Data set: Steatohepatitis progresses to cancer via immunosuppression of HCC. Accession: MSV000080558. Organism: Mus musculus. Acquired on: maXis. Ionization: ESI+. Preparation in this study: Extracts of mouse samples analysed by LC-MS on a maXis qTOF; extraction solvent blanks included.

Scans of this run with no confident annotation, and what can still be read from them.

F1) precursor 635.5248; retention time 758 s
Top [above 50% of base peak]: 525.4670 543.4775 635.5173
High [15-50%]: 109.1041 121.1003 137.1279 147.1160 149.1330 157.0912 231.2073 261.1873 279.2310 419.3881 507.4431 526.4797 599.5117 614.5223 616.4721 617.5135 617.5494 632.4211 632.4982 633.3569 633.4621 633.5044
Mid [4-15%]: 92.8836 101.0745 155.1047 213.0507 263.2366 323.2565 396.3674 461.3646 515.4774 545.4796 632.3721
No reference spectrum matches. No confident formula. Mass differences fit H2O to 617.5135. Low-mass fragments fit 149.1330 C11H17+.

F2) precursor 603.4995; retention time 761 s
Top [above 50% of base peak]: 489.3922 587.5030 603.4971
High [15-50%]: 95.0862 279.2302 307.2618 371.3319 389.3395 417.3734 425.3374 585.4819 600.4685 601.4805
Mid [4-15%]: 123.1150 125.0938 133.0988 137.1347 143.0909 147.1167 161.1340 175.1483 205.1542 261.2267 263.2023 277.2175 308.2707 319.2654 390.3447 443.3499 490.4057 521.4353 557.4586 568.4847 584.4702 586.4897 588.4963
Tentative composition C38H67O5+. A better scan would help confirm this.

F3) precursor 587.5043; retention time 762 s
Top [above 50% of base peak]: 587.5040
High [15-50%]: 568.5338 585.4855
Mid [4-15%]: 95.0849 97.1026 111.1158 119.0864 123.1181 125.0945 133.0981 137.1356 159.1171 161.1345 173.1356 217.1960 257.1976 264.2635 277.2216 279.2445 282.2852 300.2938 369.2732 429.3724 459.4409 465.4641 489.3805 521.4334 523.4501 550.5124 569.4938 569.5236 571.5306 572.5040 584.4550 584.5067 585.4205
Tentative composition C38H67O4+.

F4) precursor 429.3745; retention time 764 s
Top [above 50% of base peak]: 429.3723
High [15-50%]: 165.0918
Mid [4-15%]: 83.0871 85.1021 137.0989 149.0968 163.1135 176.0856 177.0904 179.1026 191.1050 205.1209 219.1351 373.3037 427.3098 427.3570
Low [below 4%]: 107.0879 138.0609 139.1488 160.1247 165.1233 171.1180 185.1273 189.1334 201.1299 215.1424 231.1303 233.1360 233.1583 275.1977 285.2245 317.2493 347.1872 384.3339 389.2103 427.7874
The ion is C29H49O2+. A better scan would help confirm this.

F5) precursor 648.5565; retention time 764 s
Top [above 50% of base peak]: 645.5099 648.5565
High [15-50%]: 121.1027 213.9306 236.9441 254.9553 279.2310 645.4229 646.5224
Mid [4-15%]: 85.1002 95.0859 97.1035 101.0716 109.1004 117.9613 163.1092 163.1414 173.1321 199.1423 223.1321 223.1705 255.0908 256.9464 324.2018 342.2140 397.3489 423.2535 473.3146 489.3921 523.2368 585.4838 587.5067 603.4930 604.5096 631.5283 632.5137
Tentative composition C40H74NO5+. Much of the strong signal is not assigned to this ion.

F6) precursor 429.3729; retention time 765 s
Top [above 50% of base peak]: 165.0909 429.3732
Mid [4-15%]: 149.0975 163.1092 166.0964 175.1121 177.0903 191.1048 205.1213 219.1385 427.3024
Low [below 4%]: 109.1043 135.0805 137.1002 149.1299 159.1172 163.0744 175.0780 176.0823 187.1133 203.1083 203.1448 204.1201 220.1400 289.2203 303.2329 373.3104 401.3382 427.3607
The ion is C29H49O2+. A better scan would help confirm this.
Peak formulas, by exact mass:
  m/z 429.3732 precursor
  m/z 373.3104 C25H41O2+
  m/z 303.2329 C20H31O2+
  m/z 219.1385 C14H19O2+
  m/z 177.0903 C11H13O2+
  m/z 175.1121 C12H15O+
  m/z 165.0909 C10H13O2+
  m/z 159.1172 C12H15+
  m/z 135.0805 C9H11O+

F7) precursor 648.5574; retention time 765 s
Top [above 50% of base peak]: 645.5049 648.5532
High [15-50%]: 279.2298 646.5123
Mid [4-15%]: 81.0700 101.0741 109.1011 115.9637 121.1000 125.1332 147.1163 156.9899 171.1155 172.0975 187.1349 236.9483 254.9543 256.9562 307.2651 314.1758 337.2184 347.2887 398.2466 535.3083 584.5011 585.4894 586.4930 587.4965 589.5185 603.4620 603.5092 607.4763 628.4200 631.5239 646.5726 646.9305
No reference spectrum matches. No confident formula. Low-mass fragments fit 172.0975 C8H14NO3+, 147.1163 C11H15+, 125.1332 C9H17+, 109.1011 C8H13+, 81.0700 C6H9+.

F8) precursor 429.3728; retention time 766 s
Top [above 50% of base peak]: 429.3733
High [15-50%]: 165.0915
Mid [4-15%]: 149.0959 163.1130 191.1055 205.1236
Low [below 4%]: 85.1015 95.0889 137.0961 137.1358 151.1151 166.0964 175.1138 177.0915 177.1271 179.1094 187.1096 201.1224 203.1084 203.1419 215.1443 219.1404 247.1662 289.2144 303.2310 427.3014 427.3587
The ion is C29H49O2+. A better scan would help confirm this.
Peak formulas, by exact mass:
  m/z 429.3733 precursor
  m/z 303.2310 C20H31O2+
  m/z 177.1271 C12H17O+
  m/z 177.0915 C11H13O2+
  m/z 165.0915 C10H13O2+
  m/z 149.0959 C10H13O+
  m/z 137.0961 C9H13O+
  m/z 85.1015 C6H13+

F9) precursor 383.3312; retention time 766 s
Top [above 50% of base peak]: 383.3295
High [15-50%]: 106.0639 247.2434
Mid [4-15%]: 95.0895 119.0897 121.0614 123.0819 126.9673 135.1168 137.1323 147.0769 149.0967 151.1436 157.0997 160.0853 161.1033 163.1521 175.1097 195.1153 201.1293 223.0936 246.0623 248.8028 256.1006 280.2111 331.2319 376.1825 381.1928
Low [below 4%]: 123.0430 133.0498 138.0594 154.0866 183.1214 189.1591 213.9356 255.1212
Tentative composition C27H43O+. A better scan would help confirm this.

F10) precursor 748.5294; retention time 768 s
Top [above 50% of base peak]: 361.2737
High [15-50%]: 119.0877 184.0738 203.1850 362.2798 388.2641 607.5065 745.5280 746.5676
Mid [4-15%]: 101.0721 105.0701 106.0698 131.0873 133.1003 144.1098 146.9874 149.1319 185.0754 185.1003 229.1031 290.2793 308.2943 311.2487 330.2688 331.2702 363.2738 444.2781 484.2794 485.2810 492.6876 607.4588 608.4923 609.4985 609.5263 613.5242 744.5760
Tentative composition C43H75NO7P+.

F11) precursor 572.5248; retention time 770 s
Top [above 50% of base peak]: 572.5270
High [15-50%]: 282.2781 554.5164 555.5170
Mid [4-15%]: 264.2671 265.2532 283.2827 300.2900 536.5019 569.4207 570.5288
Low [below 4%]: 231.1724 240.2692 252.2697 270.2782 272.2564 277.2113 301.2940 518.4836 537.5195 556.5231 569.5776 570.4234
Likely formula C34H69NO5 ([M+H]+, ion C34H70NO5+).

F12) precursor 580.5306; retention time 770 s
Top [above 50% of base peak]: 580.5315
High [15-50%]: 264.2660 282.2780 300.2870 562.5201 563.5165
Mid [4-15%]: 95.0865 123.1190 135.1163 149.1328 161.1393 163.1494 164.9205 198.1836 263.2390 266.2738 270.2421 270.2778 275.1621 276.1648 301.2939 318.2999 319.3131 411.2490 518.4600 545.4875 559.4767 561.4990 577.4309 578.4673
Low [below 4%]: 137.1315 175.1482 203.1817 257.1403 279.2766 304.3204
Likely the lipid Cer 36:2;O3 (C36H69NO4, [M+H]+).

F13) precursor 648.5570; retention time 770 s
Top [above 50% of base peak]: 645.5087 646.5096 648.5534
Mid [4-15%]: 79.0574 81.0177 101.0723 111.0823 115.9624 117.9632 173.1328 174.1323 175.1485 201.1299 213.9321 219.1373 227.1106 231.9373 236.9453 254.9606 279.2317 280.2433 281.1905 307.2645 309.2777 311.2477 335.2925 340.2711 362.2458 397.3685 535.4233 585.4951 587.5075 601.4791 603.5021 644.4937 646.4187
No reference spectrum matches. No confident formula. Mass differences fit C2H7N to 603.5021. Low-mass fragments fit 173.1328 C13H17+.

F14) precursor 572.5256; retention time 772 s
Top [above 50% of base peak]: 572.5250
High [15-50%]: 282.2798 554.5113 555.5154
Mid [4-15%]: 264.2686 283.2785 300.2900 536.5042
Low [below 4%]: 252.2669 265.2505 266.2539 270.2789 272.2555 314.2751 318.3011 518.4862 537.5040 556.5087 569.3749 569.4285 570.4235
The ion is C34H70NO5+. A better scan would help confirm this.

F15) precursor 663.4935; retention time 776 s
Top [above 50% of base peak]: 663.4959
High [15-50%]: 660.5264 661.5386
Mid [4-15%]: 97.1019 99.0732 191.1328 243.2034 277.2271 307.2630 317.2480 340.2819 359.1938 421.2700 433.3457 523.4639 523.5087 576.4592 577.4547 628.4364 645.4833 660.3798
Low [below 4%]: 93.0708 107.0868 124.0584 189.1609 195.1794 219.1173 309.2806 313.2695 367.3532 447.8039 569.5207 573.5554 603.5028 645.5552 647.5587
Tentative composition C36H72O8P+. A better scan would help confirm this.

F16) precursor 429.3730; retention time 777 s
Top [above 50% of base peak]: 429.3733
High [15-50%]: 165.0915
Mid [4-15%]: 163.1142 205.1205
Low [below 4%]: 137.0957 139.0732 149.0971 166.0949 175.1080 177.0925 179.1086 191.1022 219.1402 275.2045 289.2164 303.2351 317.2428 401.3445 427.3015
The ion is C29H49O2+. A better scan would help confirm this.
Peak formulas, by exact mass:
  m/z 429.3733 precursor
  m/z 289.2164 C19H29O2+
  m/z 165.0915 C10H13O2+
  m/z 149.0971 C10H13O+
  m/z 137.0957 C9H13O+
